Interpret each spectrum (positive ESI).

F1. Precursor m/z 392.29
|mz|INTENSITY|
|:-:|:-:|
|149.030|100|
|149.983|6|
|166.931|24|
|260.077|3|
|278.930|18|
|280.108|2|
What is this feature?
Reads as siloxane background ion. A better scan would help confirm this. Confidence 0.93. It comes off at 3.7 min.

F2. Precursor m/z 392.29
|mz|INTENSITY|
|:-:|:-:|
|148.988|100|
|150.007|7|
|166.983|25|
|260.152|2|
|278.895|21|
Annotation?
Reads as siloxane background ion. A better scan would help confirm this. Confidence 0.93. It comes off at 1.6 min.

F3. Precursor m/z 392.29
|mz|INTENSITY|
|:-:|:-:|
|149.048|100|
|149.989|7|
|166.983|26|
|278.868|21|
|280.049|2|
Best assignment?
Reads as siloxane background ion. Confidence 0.95. It comes off at 5.4 min.

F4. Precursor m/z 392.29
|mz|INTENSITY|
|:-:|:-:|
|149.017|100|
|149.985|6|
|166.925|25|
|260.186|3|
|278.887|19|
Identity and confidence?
Reads as siloxane background ion. A better scan would help confirm this. Confidence 0.93. It comes off at 5.0 min.

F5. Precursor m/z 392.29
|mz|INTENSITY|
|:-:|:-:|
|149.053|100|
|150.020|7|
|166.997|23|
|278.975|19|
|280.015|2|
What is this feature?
Reads as siloxane background ion. A better scan would help confirm this. Confidence 0.93. It comes off at 5.8 min.

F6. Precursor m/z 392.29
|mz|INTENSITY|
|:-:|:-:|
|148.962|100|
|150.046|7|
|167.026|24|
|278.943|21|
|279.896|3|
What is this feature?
Reads as siloxane background ion. A better scan would help confirm this. Confidence 0.93. It comes off at 4.3 min.

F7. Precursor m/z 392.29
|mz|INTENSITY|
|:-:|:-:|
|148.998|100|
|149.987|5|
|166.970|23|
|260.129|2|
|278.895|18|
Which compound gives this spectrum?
Reads as siloxane background ion. A better scan would help confirm this. Confidence 0.93. It comes off at 0.3 min.

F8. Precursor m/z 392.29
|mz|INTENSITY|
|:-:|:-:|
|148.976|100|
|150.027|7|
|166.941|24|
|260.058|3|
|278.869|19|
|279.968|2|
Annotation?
Reads as siloxane background ion. A better scan would help confirm this. Confidence 0.93. It comes off at 2.3 min.

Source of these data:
Organism: Thalassiosira pseudonana
Acquired on: Thermo Scientific LTQ FT Ultra
Method: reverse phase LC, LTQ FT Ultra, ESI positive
Extract: 90:10 water:acetonitrile
Data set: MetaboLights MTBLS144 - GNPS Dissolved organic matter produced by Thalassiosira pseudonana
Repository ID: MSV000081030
